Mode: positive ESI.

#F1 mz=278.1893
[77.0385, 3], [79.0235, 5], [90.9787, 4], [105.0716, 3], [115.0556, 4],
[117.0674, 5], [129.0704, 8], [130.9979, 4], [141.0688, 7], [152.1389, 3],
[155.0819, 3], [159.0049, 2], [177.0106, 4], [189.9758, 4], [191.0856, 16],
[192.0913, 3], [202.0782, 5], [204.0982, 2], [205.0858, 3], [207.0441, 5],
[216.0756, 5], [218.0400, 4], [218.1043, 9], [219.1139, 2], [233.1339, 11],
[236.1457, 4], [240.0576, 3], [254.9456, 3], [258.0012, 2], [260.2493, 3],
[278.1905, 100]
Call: The ion is C20H24N+. It comes off at 5.0 min.

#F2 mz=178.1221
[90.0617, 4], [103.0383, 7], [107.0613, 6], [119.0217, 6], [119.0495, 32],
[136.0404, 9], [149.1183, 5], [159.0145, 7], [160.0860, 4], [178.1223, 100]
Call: Neutral losses: C3H9N to 119.0495. Best ion formula, uncertain: C11H16NO+. It comes off at 5.0 min.

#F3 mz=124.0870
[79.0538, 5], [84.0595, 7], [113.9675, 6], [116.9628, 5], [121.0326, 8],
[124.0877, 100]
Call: Ion C6H10N3+, likely [M+H]+ of C6H9N3; structure open. It comes off at 5.0 min.

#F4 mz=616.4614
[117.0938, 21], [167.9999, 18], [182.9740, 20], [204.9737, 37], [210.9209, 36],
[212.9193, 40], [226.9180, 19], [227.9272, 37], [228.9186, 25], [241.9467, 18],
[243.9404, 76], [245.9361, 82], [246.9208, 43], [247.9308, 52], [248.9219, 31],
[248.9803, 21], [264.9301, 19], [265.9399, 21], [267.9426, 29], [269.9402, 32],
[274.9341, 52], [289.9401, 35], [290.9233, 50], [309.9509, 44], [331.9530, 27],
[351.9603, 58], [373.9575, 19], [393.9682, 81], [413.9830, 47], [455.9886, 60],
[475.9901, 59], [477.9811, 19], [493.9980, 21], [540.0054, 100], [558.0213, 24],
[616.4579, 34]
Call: Best ion formula, uncertain: C30H66NO11+. A better scan would help confirm this. Some main peaks are unassigned, so the spectrum may be mixed. It comes off at 5.1 min.

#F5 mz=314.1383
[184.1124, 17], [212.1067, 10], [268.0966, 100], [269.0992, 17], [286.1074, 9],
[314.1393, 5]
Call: Neutral losses: C2H6O to 268.0966. Likely Coumarin 314, CCOC(=O)c1cc2cc3c4c(c2oc1=O)CCCN4CCC3 (C18H19NO4, [M+H]+). It comes off at 5.1 min.
Possible structures for C18H19NO4 [M+H]+ (probability): Coumarin 314, CCOC(=O)c1cc2cc3c4c(c2oc1=O)CCCN4CCC3: 0.90 | something else: 0.10

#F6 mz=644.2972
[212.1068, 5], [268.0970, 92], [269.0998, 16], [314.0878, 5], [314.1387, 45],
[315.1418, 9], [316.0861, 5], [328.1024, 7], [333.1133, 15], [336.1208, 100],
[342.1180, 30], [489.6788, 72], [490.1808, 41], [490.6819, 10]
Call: Likely Coumarin 314, CCOC(=O)c1cc2cc3c4c(c2oc1=O)CCCN4CCC3 (C18H19NO4, [2M+NH4]+). This ion alone may not settle the call. It comes off at 5.2 min.

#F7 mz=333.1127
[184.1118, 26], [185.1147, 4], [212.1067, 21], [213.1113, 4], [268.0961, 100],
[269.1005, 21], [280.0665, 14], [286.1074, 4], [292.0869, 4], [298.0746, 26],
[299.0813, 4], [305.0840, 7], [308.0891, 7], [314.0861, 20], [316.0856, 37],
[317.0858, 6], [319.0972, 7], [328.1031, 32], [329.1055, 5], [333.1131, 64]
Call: Reads as metal adduct ion. It comes off at 5.2 min.

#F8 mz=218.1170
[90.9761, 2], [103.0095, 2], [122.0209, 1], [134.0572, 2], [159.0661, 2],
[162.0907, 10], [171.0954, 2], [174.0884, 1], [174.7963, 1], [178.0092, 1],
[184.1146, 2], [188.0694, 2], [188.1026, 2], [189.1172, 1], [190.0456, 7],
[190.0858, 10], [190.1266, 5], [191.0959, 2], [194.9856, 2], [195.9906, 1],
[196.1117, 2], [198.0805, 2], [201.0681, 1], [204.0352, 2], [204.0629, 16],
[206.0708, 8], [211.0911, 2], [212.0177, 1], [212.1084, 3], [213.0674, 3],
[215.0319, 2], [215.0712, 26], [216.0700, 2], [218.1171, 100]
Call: Neutral losses: C2H4 to 190.0858. Ion C13H16NO2+, likely [M+H]+ of C13H15NO2; structure open. It comes off at 5.2 min.

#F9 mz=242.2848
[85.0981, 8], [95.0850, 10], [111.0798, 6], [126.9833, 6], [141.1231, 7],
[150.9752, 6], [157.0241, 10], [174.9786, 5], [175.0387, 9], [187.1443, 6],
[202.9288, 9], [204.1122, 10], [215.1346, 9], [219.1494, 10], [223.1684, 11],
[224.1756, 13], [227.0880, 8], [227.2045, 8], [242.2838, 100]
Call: The ion is C16H36N+. A better scan would help confirm this. It comes off at 5.3 min.

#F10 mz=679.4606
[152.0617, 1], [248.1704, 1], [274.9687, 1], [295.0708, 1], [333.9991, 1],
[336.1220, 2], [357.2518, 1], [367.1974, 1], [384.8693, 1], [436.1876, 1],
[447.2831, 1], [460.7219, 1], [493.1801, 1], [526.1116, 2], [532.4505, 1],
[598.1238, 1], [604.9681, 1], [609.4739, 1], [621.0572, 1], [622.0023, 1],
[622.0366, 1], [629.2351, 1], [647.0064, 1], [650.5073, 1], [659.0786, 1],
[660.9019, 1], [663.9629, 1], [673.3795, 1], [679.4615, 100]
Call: Best ion formula, uncertain: C33H68NaO12+. This ion alone may not settle the call. It comes off at 5.4 min.

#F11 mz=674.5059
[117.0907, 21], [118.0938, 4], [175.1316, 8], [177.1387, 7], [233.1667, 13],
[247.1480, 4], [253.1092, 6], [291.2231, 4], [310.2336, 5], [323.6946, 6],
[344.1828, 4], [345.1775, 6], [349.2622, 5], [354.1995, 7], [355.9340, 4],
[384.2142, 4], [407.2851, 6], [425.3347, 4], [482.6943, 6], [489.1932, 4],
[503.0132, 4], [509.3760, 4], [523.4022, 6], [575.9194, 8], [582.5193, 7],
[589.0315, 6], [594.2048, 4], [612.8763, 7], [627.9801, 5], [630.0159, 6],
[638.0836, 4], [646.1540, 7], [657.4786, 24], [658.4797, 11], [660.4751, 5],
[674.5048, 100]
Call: Neutral losses: NH3 to 657.4786. Best ion formula, uncertain: C33H72NO12+. A better scan would help confirm this. It comes off at 5.4 min.

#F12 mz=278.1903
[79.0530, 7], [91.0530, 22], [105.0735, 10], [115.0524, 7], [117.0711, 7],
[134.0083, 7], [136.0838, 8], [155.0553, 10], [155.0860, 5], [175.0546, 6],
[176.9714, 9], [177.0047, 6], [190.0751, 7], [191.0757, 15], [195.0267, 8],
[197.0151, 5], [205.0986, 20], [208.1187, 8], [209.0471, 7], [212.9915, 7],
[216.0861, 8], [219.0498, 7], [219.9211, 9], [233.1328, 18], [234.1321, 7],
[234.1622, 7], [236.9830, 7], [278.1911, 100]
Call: Neutral losses: C2H7N to 233.1328. The ion is C20H24N+. It comes off at 5.6 min.

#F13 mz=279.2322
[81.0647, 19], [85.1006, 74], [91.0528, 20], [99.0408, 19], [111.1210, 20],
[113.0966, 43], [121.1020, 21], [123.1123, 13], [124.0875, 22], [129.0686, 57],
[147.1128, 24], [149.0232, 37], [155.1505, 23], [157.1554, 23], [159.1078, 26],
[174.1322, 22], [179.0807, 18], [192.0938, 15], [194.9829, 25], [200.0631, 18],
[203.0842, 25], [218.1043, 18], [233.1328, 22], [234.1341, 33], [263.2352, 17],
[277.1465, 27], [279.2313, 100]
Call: Ion C18H31O2+, likely [M+H]+ of C18H30O2; structure open. It comes off at 5.6 min.

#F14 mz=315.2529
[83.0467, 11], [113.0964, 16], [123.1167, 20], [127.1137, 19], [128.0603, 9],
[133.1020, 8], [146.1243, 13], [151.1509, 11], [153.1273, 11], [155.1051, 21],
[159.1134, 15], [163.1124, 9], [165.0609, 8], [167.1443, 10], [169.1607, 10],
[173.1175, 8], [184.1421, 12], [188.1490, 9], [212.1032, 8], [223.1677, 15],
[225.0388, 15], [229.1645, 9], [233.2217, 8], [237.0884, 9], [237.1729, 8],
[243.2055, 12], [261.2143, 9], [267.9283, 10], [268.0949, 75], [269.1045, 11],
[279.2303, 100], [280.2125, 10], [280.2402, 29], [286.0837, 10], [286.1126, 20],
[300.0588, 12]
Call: Neutral losses: 2 H2O to 279.2303. Ion C18H35O4+, likely [M+H]+ of C18H34O4; structure open. Some main peaks are unassigned, so the spectrum may be mixed. It comes off at 5.6 min.

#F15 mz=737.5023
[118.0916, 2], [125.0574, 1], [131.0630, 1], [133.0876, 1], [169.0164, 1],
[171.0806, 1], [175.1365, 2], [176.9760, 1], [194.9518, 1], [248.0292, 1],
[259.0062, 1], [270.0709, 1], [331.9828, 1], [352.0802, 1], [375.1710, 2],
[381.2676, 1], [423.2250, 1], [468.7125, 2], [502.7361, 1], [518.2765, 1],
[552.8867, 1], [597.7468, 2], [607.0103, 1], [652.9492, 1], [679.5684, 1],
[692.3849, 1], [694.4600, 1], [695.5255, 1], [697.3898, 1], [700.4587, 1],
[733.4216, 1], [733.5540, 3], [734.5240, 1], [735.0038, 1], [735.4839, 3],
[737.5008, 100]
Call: The ion is C36H74NaO13+. This ion alone may not settle the call. It comes off at 5.7 min.

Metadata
Study organism: Homo sapiens
Mass spectrometer: maXis
Study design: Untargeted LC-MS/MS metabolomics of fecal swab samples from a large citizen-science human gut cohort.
Project: AmericanGut3K dataset
